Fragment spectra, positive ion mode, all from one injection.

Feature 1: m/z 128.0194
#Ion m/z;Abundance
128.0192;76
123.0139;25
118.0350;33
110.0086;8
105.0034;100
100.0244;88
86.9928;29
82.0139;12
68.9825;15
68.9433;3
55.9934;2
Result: Likely magnesium adduct ion: MgC3H6NO3+. tR 0.2 min.

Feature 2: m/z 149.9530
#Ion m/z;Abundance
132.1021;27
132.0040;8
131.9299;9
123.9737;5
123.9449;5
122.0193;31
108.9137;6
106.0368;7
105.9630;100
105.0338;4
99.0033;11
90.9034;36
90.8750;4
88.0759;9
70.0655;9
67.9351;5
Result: Likely inorganic or metal-containing ion. This scan alone may not settle the call. tR 0.3 min.

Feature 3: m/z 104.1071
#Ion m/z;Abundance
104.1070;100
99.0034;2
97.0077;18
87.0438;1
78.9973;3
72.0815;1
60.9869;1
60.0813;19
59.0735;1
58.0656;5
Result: [M]+ of C5H14NO; probably Choline, C[N+](C)(C)CCO or a near isomer. Class: Organonitrogen compounds. tR 0.3 min.
Fragment ions: 58.0656 = C3H8N+; 60.0813 = C3H10N+; 104.1070 = precursor
Ranked candidates for C5H14NO [M]+: 0.47 Choline, C[N+](C)(C)CCO; 0.53 none of these

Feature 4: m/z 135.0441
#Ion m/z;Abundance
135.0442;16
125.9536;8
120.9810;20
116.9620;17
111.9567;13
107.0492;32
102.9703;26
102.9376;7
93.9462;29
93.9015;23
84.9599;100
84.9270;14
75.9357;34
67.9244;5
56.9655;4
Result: Tentative composition C8H7O2+. Much of the strong signal is not assigned to this ion. tR 0.3 min.

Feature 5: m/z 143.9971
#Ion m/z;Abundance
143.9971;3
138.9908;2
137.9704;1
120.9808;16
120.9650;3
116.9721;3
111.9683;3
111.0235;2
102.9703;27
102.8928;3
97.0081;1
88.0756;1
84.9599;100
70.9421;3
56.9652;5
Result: Likely calcium adduct ion: CaC4H5N2Na+. tR 0.3 min.

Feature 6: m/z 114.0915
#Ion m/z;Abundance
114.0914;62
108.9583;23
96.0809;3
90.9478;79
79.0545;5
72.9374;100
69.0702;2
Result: Tentative composition C6H12NO+. Much of the strong signal is not assigned to this ion. tR 0.9 min.

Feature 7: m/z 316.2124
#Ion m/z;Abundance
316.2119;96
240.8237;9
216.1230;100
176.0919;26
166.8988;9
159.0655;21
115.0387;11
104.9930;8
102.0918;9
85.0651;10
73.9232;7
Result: Tentatively COC(=O)CCC(=O)OCCN1C(C)(C)CC(O)CC1(C)C (C16H29NO5, [M+H]+). tR 1.4 min.
Fragment ions: 85.0651 = C5H9O+; 102.0918 = C5H12NO+; 115.0387 = C5H7O3+; 159.0655 = C7H11O4+; 176.0919 = C7H14NO4+; 216.1230 = C10H18NO4+; 316.2119 = precursor
Ranked candidates for C16H29NO5 [M+H]+: 0.63 COC(=O)CCC(=O)OCCN1C(C)(C)CC(O)CC1(C)C; 0.06 C=C(CC(=O)OC)OOCCN1C(C)(C)CC(O)CC1(C)C; 0.03 COC(=O)CCC(=O)OCCN1C(C)(C)CCC(O)C1(C)C; 0.28 none of these

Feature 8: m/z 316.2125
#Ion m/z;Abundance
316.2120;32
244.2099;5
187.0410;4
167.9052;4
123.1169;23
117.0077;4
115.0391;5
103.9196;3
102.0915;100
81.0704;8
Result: Likely formula C16H29NO5 ([M+H]+, ion C16H30NO5+). Class: Fatty Acyls. tR 2.0 min.
Fragment ions: 81.0704 = C6H9+; 102.0915 = C5H12NO+; 115.0391 = C5H7O3+; 123.1169 = C9H15+; 316.2120 = precursor
Ranked candidates for C16H29NO5 [M+H]+: 0.11 COC(=O)CCC(=O)OCCN1C(C)(C)CC(O)CC1(C)C; 0.03 CC1(C)CC(OC(=O)CCCC(=O)O)CC(C)(C)N1CCO (in silico); 0.03 COC(=O)CCC(=O)OC1CC(C)(C)N(CCO)C(C)(C)C1 (in silico); 0.83 none of these

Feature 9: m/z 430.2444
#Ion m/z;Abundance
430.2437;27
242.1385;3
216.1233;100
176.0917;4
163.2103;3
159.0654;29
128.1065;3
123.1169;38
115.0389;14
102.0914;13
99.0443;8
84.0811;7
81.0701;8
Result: Likely COC(=O)CCC(=O)OCCN1C(C)(C)CC(OC(=O)CCC(=O)OC)CC1(C)C (C21H35NO8, [M+H]+). Class: Carboxylic acids and derivatives. tR 3.1 min.
Fragment ions: 81.0701 = C6H9+; 84.0811 = C5H10N+ tetrahydropyridinium (piperidine type); 99.0443 = C5H7O2+; 102.0914 = C5H12NO+; 115.0389 = C5H7O3+; 123.1169 = C9H15+; 159.0654 = C7H11O4+; 216.1233 = C10H18NO4+; 430.2437 = precursor
Ranked candidates for C21H35NO8 [M+H]+: 0.78 COC(=O)CCC(=O)OCCN1C(C)(C)CC(OC(=O)CCC(=O)OC)CC1(C)C; 0.22 none of these

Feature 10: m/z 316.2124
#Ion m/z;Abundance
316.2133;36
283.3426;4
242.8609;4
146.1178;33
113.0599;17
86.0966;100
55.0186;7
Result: Likely formula C16H29NO5 ([M+H]+, ion C16H30NO5+). This scan alone may not settle the call. tR 3.1 min.
Fragment ions: 55.0186 = C3H3O+; 86.0966 = C5H12N+; 113.0599 = C6H9O2+; 146.1178 = C7H16NO2+; 316.2133 = precursor
Ranked candidates for C16H29NO5 [M+H]+: 0.08 CC(C)CC(NC(=O)CCCCCCCCC(=O)O)C(=O)O (in silico); 0.04 CCC(C)C(NC(=O)CCCCCCCCC(=O)O)C(=O)O (in silico); 0.88 none of these

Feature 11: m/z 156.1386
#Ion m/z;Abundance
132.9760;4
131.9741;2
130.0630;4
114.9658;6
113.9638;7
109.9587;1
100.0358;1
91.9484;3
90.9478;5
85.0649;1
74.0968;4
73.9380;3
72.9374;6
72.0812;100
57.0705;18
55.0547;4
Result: Likely formula C9H17NO ([M+H]+, ion C9H18NO+). tR 3.4 min.
Fragment ions: 55.0547 = C4H7+; 57.0705 = C4H9+; 72.0812 = C4H10N+

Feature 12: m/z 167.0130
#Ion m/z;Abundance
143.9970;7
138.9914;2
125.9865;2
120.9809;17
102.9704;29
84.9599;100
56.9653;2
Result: Likely inorganic or metal-containing ion. tR 4.4 min.

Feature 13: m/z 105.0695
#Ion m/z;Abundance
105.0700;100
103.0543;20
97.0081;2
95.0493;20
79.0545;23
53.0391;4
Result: Composition C8H9+; not identified further. tR 4.4 min.

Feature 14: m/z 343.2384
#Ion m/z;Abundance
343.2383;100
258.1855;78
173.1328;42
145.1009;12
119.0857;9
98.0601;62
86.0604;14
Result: Formula candidates: C21H31N2O2+, score 0.86. Top candidate: [M+H]+ of C21H30N2O2. If C21H31N2O2+: assigned ions: 258.1855 C17H24NO+, 173.1328 C13H17+, 145.1009 C11H13+, 119.0857 C9H11+, 98.0601 C5H8NO+, 86.0604 C4H8NO+. tR 4.9 min.

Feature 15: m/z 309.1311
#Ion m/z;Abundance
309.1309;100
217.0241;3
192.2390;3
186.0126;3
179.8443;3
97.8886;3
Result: Tentative composition C14H22NaO6+. This ion alone may not settle the call. tR 4.9 min.

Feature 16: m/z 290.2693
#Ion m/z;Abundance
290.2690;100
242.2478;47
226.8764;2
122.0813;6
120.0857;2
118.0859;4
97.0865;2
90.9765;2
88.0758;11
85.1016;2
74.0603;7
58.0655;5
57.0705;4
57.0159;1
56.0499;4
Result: Likely formula C16H35NO3 ([M+H]+, ion C16H36NO3+). Class: Organonitrogen compounds. tR 5.1 min.
Fragment ions: 56.0499 = C3H6N+; 57.0705 = C4H9+; 58.0655 = C3H8N+; 74.0603 = C3H8NO+; 88.0758 = C4H10NO+; 118.0859 = C5H12NO2+; 122.0813 = C4H12NO3+; 242.2478 = C15H32NO+; 290.2690 = precursor
Ranked candidates for C16H35NO3 [M+H]+: 0.49 N,N-bis(2-hydroxyethyl)dodecan-1-amine oxide, CCCCCCCCCCCC[N+]([O-])(CCO)CCO; 0.51 none of these

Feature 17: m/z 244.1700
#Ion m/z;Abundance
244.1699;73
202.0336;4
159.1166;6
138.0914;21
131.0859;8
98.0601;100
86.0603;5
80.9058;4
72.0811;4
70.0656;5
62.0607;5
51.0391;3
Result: Tentative composition C16H22NO+. tR 5.3 min.
Fragment ions: 62.0607 = C2H8NO+; 70.0656 = C4H8N+; 86.0603 = C4H8NO+; 98.0601 = C5H8NO+; 131.0859 = C10H11+; 138.0914 = C8H12NO+; 159.1166 = C12H15+; 244.1699 = precursor

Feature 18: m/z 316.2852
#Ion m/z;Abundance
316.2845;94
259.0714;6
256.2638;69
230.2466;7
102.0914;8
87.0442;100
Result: [M+H]+ of C18H37NO3; a weak lead is 2-[dodecyl(2-hydroxyethyl)amino]ethyl acetate, CCCCCCCCCCCCN(CCO)CCOC(C)=O or something close to it. tR 5.4 min.
Fragment ions: 87.0442 = C4H7O2+; 102.0914 = C5H12NO+; 256.2638 = C16H34NO+; 316.2845 = precursor
Ranked candidates for C18H37NO3 [M+H]+: 0.35 2-[dodecyl(2-hydroxyethyl)amino]ethyl acetate, CCCCCCCCCCCCN(CCO)CCOC(C)=O; 0.65 none of these

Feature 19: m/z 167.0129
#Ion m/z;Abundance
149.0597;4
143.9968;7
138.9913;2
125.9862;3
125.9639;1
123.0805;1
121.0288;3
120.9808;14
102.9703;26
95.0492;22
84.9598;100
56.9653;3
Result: Likely inorganic or metal-containing ion. tR 5.6 min.

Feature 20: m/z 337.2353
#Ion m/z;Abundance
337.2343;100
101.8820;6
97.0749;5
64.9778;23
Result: Composition C18H34NaO4+; not identified further. This scan alone may not settle the call. tR 5.7 min.

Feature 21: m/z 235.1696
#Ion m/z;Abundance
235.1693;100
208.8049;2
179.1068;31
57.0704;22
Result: [M+H]+ of C15H22O2; probably 3,5-Ditert-butyl-4-hydroxybenzaldehyde, CC(C)(C)c1cc(C=O)cc(C(C)(C)C)c1O or a near isomer. tR 6.3 min.
Fragment ions: 57.0704 = C4H9+; 179.1068 = C11H15O2+; 235.1693 = precursor
Ranked candidates for C15H22O2 [M+H]+: 0.48 3,5-Ditert-butyl-4-hydroxybenzaldehyde, CC(C)(C)c1cc(C=O)cc(C(C)(C)C)c1O; 0.11 3,5-Di-tert-butylsalicylaldehyde, CC(C)(C)c1cc(C=O)c(O)c(C(C)(C)C)c1; 0.04 [2,6-di(butan-2-yl)phenyl] formate, CCC(C)c1cccc(C(C)CC)c1OC=O; 0.37 none of these

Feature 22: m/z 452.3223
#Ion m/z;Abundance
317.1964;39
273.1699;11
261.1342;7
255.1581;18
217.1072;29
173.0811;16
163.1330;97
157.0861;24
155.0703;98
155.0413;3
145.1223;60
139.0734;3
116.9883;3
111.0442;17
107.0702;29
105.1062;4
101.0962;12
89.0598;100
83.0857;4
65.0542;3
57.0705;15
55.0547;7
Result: Likely Bis[2-(2-butoxyethoxy)ethyl] hexandioate, CCCCOCCOCCOC(=O)CCCCC(=O)OCCOCCOCCCC (C22H42O8, [M+NH4]+). tR 6.4 min.
Fragment ions: 55.0547 = C4H7+; 57.0705 = C4H9+; 89.0598 = C4H9O2+; 101.0962 = C6H13O+; 107.0702 = C4H11O3+; 111.0442 = C6H7O2+; 145.1223 = C8H17O2+; 155.0703 = C8H11O3+; 157.0861 = C8H13O3+; 163.1330 = C8H19O3+; 173.0811 = C8H13O4+; 217.1072 = C10H17O5+
Ranked candidates for C22H42O8 [M+NH4]+: 0.71 Bis[2-(2-butoxyethoxy)ethyl] hexandioate, CCCCOCCOCCOC(=O)CCCCC(=O)OCCOCCOCCCC; 0.03 bis[2-(2-butoxyethoxy)ethyl] 2-propylpropanedioate, CCCCOCCOCCOC(=O)C(CCC)C(=O)OCCOCCOCCCC; 0.26 none of these

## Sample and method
Source given for the study: environmental samples
Mass spectrometer: Q Exactive
Run details: material: soil; method: C18 reversed-phase, positive mode, Q Exactive DDA
Study: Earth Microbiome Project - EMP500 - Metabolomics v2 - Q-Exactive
